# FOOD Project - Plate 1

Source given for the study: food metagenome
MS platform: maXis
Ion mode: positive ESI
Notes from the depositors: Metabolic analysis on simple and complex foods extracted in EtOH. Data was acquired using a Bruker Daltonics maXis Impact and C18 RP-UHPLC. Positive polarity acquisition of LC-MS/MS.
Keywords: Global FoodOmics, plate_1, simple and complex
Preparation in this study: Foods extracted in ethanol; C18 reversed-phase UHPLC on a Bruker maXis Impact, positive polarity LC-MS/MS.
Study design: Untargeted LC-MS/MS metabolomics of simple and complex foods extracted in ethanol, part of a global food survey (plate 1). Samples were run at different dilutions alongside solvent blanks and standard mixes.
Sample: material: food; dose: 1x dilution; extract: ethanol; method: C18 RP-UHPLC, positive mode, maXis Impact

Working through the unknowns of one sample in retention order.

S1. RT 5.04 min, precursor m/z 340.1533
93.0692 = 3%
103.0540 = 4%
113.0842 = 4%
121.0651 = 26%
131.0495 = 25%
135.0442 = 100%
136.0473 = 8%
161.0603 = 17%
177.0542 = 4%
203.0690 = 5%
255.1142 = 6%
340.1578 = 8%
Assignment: Tentative formulas, best first: C13H27NO7P+ 0.64. If C13H27NO7P+: assigned ions: 203.0690 C5H16O6P+, 161.0603 C10H9O2+, 135.0442 C8H7O2+, 131.0495 C9H7O+, 121.0651 C8H9O+, 103.0540 C8H7+. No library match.

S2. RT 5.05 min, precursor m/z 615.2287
213.1369 = 1%
226.1107 = 1% = C8H20NO4S+
241.1345 = 15%
242.1389 = 2%
283.0928 = 2% = C12H15N2O6+
310.1439 = 1%
318.0756 = 1%
375.0967 = 2%
432.1754 = 2% = C25H26N3O2S+ (C8H9NO4 lost)
434.1592 = 1%
449.1841 = 1%
537.1974 = 3% = C31H29N4O3S+ (C2H6O3 lost)
538.1937 = 1%
555.2070 = 9% = C31H31N4O4S+ (C2H4O2 lost)
556.2119 = 3%
557.2037 = 1%
579.2086 = 1% = C33H31N4O4S+ (2 H2O lost)
587.2379 = 1%
597.2179 = 8% = C33H33N4O5S+ (H2O lost)
598.2235 = 3%
599.2158 = 1%
615.2288 = 100% = C33H35N4O6S+ precursor
Assignment: Ion C33H35N4O6S+, likely [M+H]+ of C33H34N4O6S; structure open. Likely class: Tetrapyrroles and derivatives. Estimated probability 0.78.
Chance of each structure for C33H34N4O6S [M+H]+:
  C=CC1=C(C)C(=Cc2[nH]c(C=c3[nH]c(=CC4=NC(=O)C(C)=C4C4CS4)c(C)c3CCC(=O)O)c(CCC(=O)O)c2C)NC1=O (in silico), p=5%
  C=CC1=C(C)C(C=c2[nH]c(=Cc3[nH]c(C=c4[nH]c(O)c(C)c4=CC=S)c(C)c3CCC(=O)O)c(CCC(=O)O)c2C)=NC1=O, p=5%
  something else, p=90%

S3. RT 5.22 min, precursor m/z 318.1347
103.0536 = 13% = C8H7+
129.0697 = 6% = C10H9+ (C7H11NO5 lost)
131.0493 = 50% = C9H7O+ (C8H13NO4 lost)
135.0437 = 33% = C8H7O2+ (C9H13NO3 lost)
143.0502 = 8% = C10H7O+ (C7H13NO4 lost)
149.0246 = 68% = C8H5O3+ (C9H15NO2 lost)
149.0609 = 8% = C9H9O2+ (C8H11NO3 lost)
157.0661 = 8% = C11H9O+ (C6H11NO4 lost)
159.0454 = 11% = C10H7O2+ (C7H13NO3 lost)
161.0587 = 25%
168.1041 = 5%
171.0450 = 6% = C11H7O2+ (C6H13NO3 lost)
173.0616 = 6%
173.0957 = 8% = C12H13O+ (C5H7NO4 lost)
177.0541 = 29% = C10H9O3+ (C7H11NO2 lost)
187.0754 = 19% = C12H11O2+ (C5H9NO3 lost)
201.0555 = 77% = C12H9O3+ (C5H11NO2 lost)
202.0587 = 12%
205.0506 = 100% = C11H9O4+ (C6H11NO lost)
206.0521 = 12%
272.1296 = 41% = C16H18NO3+ (CH2O2 lost)
273.1301 = 6%
Assignment: [M+H]+ of C17H19NO5; best candidate, uncertain: Piperodione, O=C(CCC(=O)c1ccc2c(c1)OCO2)C(=O)N1CCCCC1. Estimated probability 0.55.
Chance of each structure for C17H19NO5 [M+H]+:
  Piperodione, O=C(CCC(=O)c1ccc2c(c1)OCO2)C(=O)N1CCCCC1, p=55%
  CC(C)C(NC(=O)C=CC=Cc1ccc2c(c1)OCO2)C(=O)O, p=3%
  something else, p=42%
